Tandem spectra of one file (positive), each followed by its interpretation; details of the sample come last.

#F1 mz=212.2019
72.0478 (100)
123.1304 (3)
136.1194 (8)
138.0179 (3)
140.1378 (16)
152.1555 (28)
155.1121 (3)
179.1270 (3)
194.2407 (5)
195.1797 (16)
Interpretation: The ion is C13H26NO+. Some main peaks are unassigned, so the spectrum may be mixed. Elutes at 31.1 min.

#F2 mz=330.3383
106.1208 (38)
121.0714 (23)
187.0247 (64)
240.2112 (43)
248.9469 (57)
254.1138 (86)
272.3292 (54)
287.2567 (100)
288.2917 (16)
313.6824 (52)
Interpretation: Tentative composition C20H44NO2+. Some main peaks are unassigned, so the spectrum may be mixed. Elutes at 30.8 min.

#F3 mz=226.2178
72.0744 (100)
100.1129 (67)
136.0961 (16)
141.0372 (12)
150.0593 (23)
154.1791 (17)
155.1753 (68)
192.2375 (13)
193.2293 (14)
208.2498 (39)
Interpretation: Tentative composition C14H28NO+. A better scan would help confirm this. Some main peaks are unassigned, so the spectrum may be mixed. Elutes at 31.2 min.

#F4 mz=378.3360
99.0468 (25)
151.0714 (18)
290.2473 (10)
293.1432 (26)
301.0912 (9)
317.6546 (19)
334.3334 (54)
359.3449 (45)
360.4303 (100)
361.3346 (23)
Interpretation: The ion is C22H45NNaO2+. Another ion of the same compound would help confirm this. Some main peaks are unassigned, so the spectrum may be mixed. Elutes at 31.0 min.

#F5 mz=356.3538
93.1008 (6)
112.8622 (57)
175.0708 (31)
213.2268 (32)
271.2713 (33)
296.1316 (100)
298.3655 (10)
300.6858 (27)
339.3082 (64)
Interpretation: Tentative composition C22H46NO2+. Elutes at 31.1 min.

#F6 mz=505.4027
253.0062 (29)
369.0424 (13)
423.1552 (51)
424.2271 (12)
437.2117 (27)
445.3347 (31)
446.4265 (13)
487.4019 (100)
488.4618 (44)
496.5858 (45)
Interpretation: Tentative composition C30H53N2O4+. A better scan would help confirm this. Some main peaks are unassigned, so the spectrum may be mixed. Elutes at 30.9 min.

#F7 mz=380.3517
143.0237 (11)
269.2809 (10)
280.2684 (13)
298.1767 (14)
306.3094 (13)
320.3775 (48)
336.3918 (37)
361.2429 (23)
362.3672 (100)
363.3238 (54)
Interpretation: The ion is C22H47NNaO2+. Another ion of the same compound would help confirm this. Elutes at 31.0 min.

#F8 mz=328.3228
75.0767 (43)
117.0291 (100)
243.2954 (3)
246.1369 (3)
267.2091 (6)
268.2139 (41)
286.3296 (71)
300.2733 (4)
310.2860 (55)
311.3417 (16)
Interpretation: Tentative composition C20H42NO2+. Some main peaks are unassigned, so the spectrum may be mixed. Elutes at 31.3 min.

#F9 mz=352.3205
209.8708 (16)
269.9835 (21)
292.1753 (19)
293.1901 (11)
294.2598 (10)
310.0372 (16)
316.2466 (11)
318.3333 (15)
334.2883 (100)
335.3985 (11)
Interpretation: Tentative composition C20H43NNaO2+. Another ion of the same compound would help confirm this. Some main peaks are unassigned, so the spectrum may be mixed. Elutes at 31.0 min.

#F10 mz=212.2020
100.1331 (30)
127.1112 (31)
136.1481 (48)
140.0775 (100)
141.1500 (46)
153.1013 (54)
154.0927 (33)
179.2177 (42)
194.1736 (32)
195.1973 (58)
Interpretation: Tentative composition C13H26NO+. A better scan would help confirm this. Some main peaks are unassigned, so the spectrum may be mixed. Elutes at 31.4 min.

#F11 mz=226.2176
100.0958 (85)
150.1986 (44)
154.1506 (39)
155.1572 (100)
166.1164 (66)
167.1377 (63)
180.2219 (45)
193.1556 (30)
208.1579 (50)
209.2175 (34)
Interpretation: Tentative composition C14H28NO+. A better scan would help confirm this. Some main peaks are unassigned, so the spectrum may be mixed. Elutes at 31.1 min.

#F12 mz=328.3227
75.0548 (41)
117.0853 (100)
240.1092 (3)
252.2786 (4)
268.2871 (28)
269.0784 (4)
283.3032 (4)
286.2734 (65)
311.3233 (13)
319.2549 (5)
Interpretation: Tentative composition C20H42NO2+. Some main peaks are unassigned, so the spectrum may be mixed. Elutes at 31.0 min.

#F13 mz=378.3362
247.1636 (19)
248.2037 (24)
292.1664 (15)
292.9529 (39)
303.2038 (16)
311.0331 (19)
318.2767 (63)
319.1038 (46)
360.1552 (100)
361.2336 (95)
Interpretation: The ion is C22H45NNaO2+. Another ion of the same compound would help confirm this. Some main peaks are unassigned, so the spectrum may be mixed. Elutes at 30.9 min.

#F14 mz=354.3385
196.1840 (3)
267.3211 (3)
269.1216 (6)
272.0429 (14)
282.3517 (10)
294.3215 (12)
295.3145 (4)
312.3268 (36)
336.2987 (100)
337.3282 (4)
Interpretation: Tentative composition C22H44NO2+. Some main peaks are unassigned, so the spectrum may be mixed. Elutes at 31.4 min.

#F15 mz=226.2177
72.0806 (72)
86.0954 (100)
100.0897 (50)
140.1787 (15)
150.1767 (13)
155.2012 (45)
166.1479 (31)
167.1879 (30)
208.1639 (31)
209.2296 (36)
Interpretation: Tentative composition C14H28NO+. A better scan would help confirm this. Elutes at 30.9 min.

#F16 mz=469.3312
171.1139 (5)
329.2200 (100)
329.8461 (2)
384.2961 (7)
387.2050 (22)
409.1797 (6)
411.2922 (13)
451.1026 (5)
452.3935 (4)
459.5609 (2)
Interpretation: Tentative composition C28H46NaO4+. A better scan would help confirm this. Some main peaks are unassigned, so the spectrum may be mixed. Elutes at 30.9 min.

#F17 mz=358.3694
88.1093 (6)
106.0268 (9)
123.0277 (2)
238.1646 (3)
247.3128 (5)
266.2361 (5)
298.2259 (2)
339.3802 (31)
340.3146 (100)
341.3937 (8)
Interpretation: The ion is C22H48NO2+. A better scan would help confirm this. Elutes at 30.9 min.

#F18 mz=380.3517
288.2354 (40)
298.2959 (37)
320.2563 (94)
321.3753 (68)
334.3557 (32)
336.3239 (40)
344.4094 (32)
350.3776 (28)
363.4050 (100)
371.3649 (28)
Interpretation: Tentative composition C22H47NNaO2+. Another ion of the same compound would help confirm this. Some main peaks are unassigned, so the spectrum may be mixed. Elutes at 30.8 min.

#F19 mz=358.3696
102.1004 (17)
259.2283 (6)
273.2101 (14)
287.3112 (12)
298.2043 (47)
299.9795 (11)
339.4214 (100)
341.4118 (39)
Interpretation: Tentative composition C22H48NO2+. Elutes at 31.4 min.

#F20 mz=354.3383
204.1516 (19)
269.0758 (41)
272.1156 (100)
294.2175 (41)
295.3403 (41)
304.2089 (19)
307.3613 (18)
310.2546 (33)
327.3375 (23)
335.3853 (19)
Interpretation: Tentative composition C22H44NO2+. Some main peaks are unassigned, so the spectrum may be mixed. Elutes at 31.1 min.

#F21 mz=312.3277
122.1552 (9)
144.1169 (29)
181.1928 (8)
183.1398 (11)
202.9562 (8)
225.0562 (8)
230.1238 (9)
240.2833 (11)
242.1877 (8)
294.3181 (100) = C20H40N+ (loss of H2O)
Interpretation: C20H42NO+; most likely C20H41NO as [M+H]+. No structure assigned. Elutes at 31.0 min.

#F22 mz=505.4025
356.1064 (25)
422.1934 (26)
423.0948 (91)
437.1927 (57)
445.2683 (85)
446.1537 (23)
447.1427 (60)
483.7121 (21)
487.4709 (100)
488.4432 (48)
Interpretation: Tentative composition C30H53N2O4+. A better scan would help confirm this. Some main peaks are unassigned, so the spectrum may be mixed. Elutes at 31.0 min.

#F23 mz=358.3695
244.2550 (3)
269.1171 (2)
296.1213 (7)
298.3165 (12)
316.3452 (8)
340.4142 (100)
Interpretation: Tentative composition C22H48NO2+. Some main peaks are unassigned, so the spectrum may be mixed. Elutes at 31.0 min.

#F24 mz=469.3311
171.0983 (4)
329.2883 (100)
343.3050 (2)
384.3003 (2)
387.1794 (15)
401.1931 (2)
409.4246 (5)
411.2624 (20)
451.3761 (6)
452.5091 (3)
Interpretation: Tentative composition C28H46NaO4+. A better scan would help confirm this. Some main peaks are unassigned, so the spectrum may be mixed. Elutes at 31.0 min.

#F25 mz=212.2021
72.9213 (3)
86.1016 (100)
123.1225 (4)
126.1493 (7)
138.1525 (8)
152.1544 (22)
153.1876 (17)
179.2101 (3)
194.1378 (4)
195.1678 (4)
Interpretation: Tentative composition C13H26NO+. A better scan would help confirm this. Some main peaks are unassigned, so the spectrum may be mixed. Elutes at 31.2 min.

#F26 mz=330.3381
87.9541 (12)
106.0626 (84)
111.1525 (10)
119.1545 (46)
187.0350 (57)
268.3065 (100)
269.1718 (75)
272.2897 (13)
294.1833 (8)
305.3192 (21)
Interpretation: Tentative composition C20H44NO2+. Some main peaks are unassigned, so the spectrum may be mixed. Elutes at 31.1 min.

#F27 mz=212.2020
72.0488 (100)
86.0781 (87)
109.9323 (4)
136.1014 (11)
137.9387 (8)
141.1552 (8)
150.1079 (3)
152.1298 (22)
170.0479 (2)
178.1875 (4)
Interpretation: Tentative composition C13H26NO+. Some main peaks are unassigned, so the spectrum may be mixed. Elutes at 30.9 min.

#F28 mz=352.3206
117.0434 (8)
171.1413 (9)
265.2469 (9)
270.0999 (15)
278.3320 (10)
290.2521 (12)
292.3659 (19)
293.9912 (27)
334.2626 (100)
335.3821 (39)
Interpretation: The ion is C20H43NNaO2+. Another ion of the same compound would help confirm this. Some main peaks are unassigned, so the spectrum may be mixed. Elutes at 30.9 min.

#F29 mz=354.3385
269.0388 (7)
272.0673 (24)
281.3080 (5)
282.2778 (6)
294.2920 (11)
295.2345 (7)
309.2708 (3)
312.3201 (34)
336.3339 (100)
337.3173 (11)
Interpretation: Tentative composition C22H44NO2+. Some main peaks are unassigned, so the spectrum may be mixed. Elutes at 31.2 min.

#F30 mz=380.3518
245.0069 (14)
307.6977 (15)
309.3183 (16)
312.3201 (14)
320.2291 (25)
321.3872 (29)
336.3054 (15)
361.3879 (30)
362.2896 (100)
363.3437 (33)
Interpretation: Tentative composition C22H47NNaO2+. Another ion of the same compound would help confirm this. Elutes at 31.3 min.

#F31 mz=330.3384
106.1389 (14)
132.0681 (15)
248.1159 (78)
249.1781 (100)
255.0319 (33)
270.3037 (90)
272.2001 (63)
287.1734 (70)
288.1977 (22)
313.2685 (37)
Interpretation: Tentative composition C20H44NO2+. Some main peaks are unassigned, so the spectrum may be mixed. Elutes at 31.3 min.

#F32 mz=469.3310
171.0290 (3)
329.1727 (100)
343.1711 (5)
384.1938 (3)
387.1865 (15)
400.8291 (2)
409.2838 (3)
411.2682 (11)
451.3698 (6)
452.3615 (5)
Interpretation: Tentative composition C28H46NaO4+. Elutes at 31.2 min.

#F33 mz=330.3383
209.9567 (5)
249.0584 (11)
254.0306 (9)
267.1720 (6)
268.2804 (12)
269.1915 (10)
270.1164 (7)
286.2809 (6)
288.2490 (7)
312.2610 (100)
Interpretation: Tentative composition C20H44NO2+. Some main peaks are unassigned, so the spectrum may be mixed. Elutes at 31.0 min.

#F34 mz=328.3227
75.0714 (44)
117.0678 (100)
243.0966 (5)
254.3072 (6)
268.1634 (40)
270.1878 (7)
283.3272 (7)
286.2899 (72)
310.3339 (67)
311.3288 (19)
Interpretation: Tentative composition C20H42NO2+. Some main peaks are unassigned, so the spectrum may be mixed. Elutes at 30.8 min.

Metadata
Sample origin: Homo sapiens
Mass spectrometer: LTQ Orbitrap Velos
Study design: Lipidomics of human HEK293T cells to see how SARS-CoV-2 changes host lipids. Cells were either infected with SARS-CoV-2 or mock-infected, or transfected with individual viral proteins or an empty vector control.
Treatment: viral protein NSP11 plasmid
Time: 48 h
Strain: HEK293T
Material: cells
Data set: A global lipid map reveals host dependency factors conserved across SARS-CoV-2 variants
